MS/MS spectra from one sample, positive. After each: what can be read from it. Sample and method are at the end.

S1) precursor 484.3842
strong (>30%): 89.059 [C4H9O2+] 133.086 327.200 [C14H31O8+] 467.358 [C24H51O8+ loss of NH3] 484.384 [C24H54NO8+ (precursor)]
medium (5-30%): 85.103 177.112 185.188 221.140 229.216 [C14H29O2+] 273.243 468.362
weak (<5%): 134.087 141.164 [C10H21+] 230.215 283.174 328.205 469.358
Assignment: [M+NH4]+ of C24H50O8; a weak lead is CCCCCCCCCCOCCOCCOCCOCCOCCOCCOCCO or something close to it. Class: Organooxygen compounds. Estimated probability 0.59. Retention time: 5.9 min.
Structure candidates for C24H50O8 [M+NH4]+, most likely first: CCCCCCCCCCOCCOCCOCCOCCOCCOCCOCCO (0.59) | CC(C)CCCCCCCOCCOCCOCCOCCOCCOCCOCCO (0.06) | something else (0.35)

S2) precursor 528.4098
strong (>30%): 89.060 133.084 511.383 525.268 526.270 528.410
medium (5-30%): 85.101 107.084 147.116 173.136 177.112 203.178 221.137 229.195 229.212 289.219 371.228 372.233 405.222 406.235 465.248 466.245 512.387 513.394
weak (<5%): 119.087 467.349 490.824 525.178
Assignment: Ion C26H58NO9+, likely [M+NH4]+ of C26H54O9; structure open. Retention time: 5.9 min.

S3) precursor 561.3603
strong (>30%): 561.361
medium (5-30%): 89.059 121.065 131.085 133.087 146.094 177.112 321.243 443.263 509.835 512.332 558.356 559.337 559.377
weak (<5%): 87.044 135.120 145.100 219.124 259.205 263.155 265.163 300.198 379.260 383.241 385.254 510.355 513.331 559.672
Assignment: Low-mass fragments fit 131.085 C10H11+, 89.059 C4H9O2+, 87.044 C4H7O2+. Possible markers: 89.059 (polyethylene glycol unit). Retention time: 5.9 min.

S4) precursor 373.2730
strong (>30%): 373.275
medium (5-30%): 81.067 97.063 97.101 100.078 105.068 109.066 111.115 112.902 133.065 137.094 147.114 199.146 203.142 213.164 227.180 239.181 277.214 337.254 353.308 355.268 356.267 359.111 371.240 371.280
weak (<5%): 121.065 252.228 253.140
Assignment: Ion formula C24H37O3+; adduct and structure open. This scan alone may not settle the call. Retention time: 5.9 min.

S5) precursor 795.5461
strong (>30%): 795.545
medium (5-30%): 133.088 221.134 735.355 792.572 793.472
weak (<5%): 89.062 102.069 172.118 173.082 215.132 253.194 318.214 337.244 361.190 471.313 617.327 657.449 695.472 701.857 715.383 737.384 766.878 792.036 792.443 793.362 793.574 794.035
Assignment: Ion formula probably C39H80NaO14+. Another ion of the same compound would help confirm this. Retention time: 5.8 min.

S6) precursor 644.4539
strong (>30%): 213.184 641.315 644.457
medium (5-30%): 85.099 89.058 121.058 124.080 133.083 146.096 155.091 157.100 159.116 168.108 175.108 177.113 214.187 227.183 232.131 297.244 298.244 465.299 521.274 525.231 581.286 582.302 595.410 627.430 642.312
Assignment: Ion formula probably C31H66NO12+. This scan alone may not settle the call. Retention time: 5.9 min.

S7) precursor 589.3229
strong (>30%): 89.058 133.083 135.116 [C10H15+] 147.117 [C11H15+] 159.114 173.132 [C13H17+] 227.202 229.196 [C17H25+] 289.217 [C19H29O2+] 349.238 [C21H33O4+] 409.258 [C23H37O6+] 469.281 [C25H41O8+] 529.300 [C27H45O10+ loss of C2H4O2] 530.308 [C27H46O10+•]
medium (5-30%): 87.045 93.069 119.085 [C9H11+] 145.101 [C11H13+] 166.092 177.114 187.146 230.200 287.233 290.219 291.232 [C19H31O2+] 527.325 587.330 587.365
Assignment: Ion formula probably C29H49O12+. Another ion of the same compound would help confirm this. Estimated probability 0.58. Retention time: 6.0 min.

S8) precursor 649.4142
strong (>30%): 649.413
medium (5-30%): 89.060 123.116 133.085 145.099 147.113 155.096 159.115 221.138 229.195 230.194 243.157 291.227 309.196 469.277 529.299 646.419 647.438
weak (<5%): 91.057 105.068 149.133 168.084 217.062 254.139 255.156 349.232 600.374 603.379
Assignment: Ion formula C31H62NaO12+; adduct and structure open. Another ion of the same compound would help confirm this. Retention time: 5.9 min.

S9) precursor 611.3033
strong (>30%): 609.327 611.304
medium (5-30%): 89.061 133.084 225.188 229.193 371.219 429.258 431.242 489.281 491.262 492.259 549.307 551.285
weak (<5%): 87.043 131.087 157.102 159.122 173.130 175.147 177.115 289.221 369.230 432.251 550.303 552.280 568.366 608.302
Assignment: Ion formula probably C29H48NaO12+. This scan alone may not settle the call. Retention time: 5.9 min.

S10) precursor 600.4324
strong (>30%): 89.059 [C4H9O2+] 177.113 213.185 [C13H25O2+] 600.435 [C29H62NO11+ (precursor)]
medium (5-30%): 81.072 85.100 [C6H13+] 87.044 [C4H7O2+] 90.062 133.084 145.100 [C11H13+] 146.094 168.111 177.091 [C11H13O2+] 214.189 227.204 281.256 297.241 [C18H33O3+] 298.254 299.198 301.216 [C20H29O2+] 421.266 481.263 527.317 583.405 [C29H59O11+ loss of NH3] 584.402 [C28H58NO11+ loss of CH4] 597.302 597.426 598.449
Assignment: Ion C29H62NO11+, likely [M+NH4]+ of C29H58O11; structure open. This scan alone may not settle the call. Estimated probability 0.89. Retention time: 5.9 min.
Structure candidates for C29H58O11 [M+NH4]+, most likely first: CCCCCCCCCCC(=O)OCCOCCOCCOCCOCCOCCOCCOCCOCCO (in silico) (0.17) | something else (0.83)

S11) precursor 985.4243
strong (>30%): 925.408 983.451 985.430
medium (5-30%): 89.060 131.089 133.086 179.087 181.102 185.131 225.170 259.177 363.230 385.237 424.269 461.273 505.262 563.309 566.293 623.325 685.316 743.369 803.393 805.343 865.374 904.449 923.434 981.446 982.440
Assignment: Low-mass fragments fit 89.060 C4H9O2+. Possible markers: 89.060 (polyethylene glycol unit). Retention time: 5.8 min.

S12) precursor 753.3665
strong (>30%): 693.349 753.366 [C36H58NaO15+ (precursor)]
medium (5-30%): 133.086 145.102 155.085 [C12H11+] 159.112 169.102 183.113 185.131 [C14H17+] 197.130 211.146 253.194 [C19H25+] 313.217 [C21H29O2+] 393.239 395.224 513.273 514.293 573.304 [C30H46NaO9+] 633.323 673.352 [C35H54NaO11+ loss of CH4O4] 675.362 [C33H55O14+ loss of C3H3NaO] 694.346 695.333 696.328 [C33H53NaO14+•] 750.390 750.457 751.358 751.384
Assignment: Ion formula probably C36H58NaO15+. This scan alone may not settle the call. Estimated probability 0.81. Retention time: 5.8 min.

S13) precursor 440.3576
strong (>30%): 89.059 [C4H9O2+] 283.175 [C12H27O7+] 423.333 [C22H47O7+ loss of NH3] 440.358 [C22H50NO7+ (precursor)]
medium (5-30%): 85.102 [C6H13+] 133.086 177.112 203.181 229.214 [C14H29O2+] 284.176 424.335
weak (<5%): 117.088 119.085 134.087 135.117 141.164 [C10H21+] 147.114 177.163 185.190 195.122 [C8H19O5+] 239.150 273.248 425.342 438.265
Assignment: [M+NH4]+ of C22H46O7; a weak lead is CCCCCCCCCCOCCOCCOCCOCCOCCOCCO or something close to it. Class: Organooxygen compounds. Estimated probability 0.62. Retention time: 5.9 min.
Structure candidates for C22H46O7 [M+NH4]+, most likely first: CCCCCCCCCCOCCOCCOCCOCCOCCOCCO (0.62) | CC(C)CCCCCCCOCCOCCOCCOCCOCCOCCO (0.05) | CCCCCC(CCC)COCCOCCOCCOCCOCCOCCO (0.03) | something else (0.30)

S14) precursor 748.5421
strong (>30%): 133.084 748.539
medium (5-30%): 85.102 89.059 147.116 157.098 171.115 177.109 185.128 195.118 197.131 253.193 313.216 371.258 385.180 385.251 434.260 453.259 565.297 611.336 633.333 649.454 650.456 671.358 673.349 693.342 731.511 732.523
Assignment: Ion formula probably C36H78NO14+. Retention time: 5.8 min.

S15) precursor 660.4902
strong (>30%): 660.489 [C32H70NO12+ (precursor)]
medium (5-30%): 85.100 [C6H13+] 89.060 [C4H9O2+] 133.086 177.112 503.309 643.460 [C32H67O12+ loss of NH3] 644.466
weak (<5%): 87.043 [C4H7O2+] 134.092 135.099 146.095 157.096 221.136 [C10H21O5+] 243.142 285.219 [C20H29O+] 332.741 345.242 [C22H33O3+] 441.286 525.307 561.393 562.392 [C29H56NO9+ loss of C3H14O3] 584.448 585.328 587.309 643.293 645.460 657.330
Assignment: [M+NH4]+ of C32H66O12; a weak lead is CCCCCCCCCCOCCOCCOCCOCCOCCOCCOCCOCCOCCOCCOCCO or something close to it. Estimated probability 0.51. Retention time: 5.9 min.
Structure candidates for C32H66O12 [M+NH4]+, most likely first: CCCCCCCCCCOCCOCCOCCOCCOCCOCCOCCOCCOCCOCCOCCO (0.44) | something else (0.56)

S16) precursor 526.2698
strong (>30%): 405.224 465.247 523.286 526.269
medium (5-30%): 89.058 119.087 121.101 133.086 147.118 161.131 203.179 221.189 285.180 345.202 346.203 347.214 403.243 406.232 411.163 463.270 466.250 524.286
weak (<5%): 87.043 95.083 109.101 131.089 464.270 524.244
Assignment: Low-mass fragments fit 121.101 C9H13+, 109.101 C8H13+, 87.043 C4H7O2+. Retention time: 5.8 min.

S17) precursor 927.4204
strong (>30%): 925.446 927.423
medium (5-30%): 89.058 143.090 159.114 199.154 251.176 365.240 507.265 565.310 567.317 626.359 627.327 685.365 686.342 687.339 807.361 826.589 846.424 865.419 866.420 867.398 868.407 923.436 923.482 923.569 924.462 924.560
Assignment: Precursor loses C2H4O2 to 867.398. Retention time: 6.0 min.

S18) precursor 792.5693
strong (>30%): 89.060 [C4H9O2+] 133.086 790.587 792.571 [C38H82NO15+ (precursor)]
medium (5-30%): 117.092 134.091 141.162 171.117 [C13H15+] 177.112 199.164 215.127 [C11H19O4+] 337.254 [C24H33O+] 551.326 655.375 693.479 [C36H69O12+ loss of C2H13NO3] 694.484 695.503 715.513 773.568 775.527 790.445
weak (<5%): 185.130 243.157 553.318 682.274 701.411 755.357 790.388
Assignment: Ion formula probably C38H82NO15+. Estimated probability 0.56. Retention time: 5.8 min.
Structure candidates for C38H78O15 [M+NH4]+, most likely first: CCCCCCCCCCOCCOCCOCCOCCOCCOCCOCCOCCOCCOCCOCCOCCOCCOCCO (0.20) | something else (0.80)

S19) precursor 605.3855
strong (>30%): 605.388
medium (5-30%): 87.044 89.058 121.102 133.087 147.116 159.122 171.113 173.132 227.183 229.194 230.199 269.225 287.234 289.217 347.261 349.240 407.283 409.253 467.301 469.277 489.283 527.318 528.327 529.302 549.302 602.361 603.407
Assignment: Ion formula C29H58NaO11+; adduct and structure open. Another ion of the same compound would help confirm this. Retention time: 5.9 min.

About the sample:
Sample origin: Homo sapiens
Acquired on: maXis
Study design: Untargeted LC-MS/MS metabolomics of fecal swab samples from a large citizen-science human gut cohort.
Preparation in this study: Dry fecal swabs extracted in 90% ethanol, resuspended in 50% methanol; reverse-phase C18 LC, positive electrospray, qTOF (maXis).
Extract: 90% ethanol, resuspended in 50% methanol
Material: feces
Dataset: AmericanGut3K dataset
Tags: Fecal
MassIVE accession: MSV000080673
